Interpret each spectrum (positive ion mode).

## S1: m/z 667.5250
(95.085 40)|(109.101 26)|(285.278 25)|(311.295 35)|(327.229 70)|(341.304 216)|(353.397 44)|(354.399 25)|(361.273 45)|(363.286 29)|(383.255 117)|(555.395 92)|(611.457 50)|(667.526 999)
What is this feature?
Ion C41H72NaO5+, likely [M+Na]+ of C41H72O5; structure open. Likely class: Glycerolipids. RT 3689 s.
Peak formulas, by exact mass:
  95.085 C7H11+
  109.101 C8H13+
  285.278 C18H37O2+
  311.295 C20H39O2+
  327.229 C20H32NaO2+
  341.304 C21H41O3+
  361.273 C23H37O3+
  363.286 C21H40NaO3+
  383.255 C23H36NaO3+
  667.526 C41H72NaO5+ (precursor)

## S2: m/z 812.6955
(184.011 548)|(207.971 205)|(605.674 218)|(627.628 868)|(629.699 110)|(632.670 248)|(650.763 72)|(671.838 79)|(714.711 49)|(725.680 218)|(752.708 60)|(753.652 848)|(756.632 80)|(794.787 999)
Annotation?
Ion formula C48H94NO8+; adduct and structure open. A better scan would help confirm this. RT 3780 s.

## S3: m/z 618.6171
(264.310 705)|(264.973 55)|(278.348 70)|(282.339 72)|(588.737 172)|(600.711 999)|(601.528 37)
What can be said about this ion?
Ion formula C41H80NO2+; adduct and structure open. A better scan would help confirm this. Much of the strong signal is not assigned to this ion. RT 3860 s.

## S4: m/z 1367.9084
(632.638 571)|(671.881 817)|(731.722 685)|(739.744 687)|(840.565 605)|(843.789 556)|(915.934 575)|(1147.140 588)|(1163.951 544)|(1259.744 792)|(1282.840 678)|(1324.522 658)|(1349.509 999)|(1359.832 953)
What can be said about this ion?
Ion formula probably C70H131N2O23+. Much of the strong signal is not assigned to this ion. RT 3759 s.

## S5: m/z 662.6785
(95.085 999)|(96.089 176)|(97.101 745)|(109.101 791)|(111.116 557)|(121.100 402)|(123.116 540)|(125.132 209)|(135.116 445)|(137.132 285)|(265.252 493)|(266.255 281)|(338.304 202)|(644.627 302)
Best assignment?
Ion formula probably C44H88NO2+. RT 3844 s.
Peak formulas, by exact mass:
  95.085 C7H11+
  97.101 C7H13+
  109.101 C8H13+
  111.116 C8H15+
  121.100 C9H13+
  123.116 C9H15+
  125.132 C9H17+
  135.116 C10H15+
  137.132 C10H17+
  265.252 C18H33O+
  338.304 C21H40NO2+

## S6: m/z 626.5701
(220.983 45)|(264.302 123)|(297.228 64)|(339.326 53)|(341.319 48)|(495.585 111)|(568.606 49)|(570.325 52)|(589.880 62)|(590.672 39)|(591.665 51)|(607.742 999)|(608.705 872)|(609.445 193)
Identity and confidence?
Ion formula probably C38H76NO5+. RT 3740 s.

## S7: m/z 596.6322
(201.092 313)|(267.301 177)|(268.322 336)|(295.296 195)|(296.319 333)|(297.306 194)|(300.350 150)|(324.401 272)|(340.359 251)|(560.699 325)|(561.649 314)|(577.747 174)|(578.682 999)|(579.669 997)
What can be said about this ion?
Ion formula probably C39H82NO2+. RT 3895 s.

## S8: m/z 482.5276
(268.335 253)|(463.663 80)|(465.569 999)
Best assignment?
Ion formula C32H68NO+; adduct and structure open. A better scan would help confirm this. RT 3725 s.

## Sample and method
Organism: Homo sapiens
Mass spectrometer: LTQ Orbitrap Velos
Sample metadata: method: lipidomics LC-MS/MS, HSST3 column, positive mode; material: primary lung fibroblasts; treatment: mock infection (control); time: 24 h
Dataset: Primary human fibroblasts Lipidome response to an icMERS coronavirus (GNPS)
